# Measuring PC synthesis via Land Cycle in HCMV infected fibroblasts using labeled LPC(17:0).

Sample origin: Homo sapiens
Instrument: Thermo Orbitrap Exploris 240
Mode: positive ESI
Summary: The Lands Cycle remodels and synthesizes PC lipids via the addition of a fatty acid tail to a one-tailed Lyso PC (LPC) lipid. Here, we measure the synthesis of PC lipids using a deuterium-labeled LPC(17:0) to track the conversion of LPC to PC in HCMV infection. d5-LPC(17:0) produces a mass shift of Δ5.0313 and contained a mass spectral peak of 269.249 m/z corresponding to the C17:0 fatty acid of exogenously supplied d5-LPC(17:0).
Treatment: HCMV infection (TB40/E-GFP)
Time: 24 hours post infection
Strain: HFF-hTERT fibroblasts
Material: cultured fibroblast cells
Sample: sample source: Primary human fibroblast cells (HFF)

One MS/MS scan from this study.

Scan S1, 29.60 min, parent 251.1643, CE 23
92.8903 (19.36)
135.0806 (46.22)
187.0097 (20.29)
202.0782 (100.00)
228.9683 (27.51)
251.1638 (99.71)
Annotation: The ion is C15H23O3+. A better scan would help confirm this.
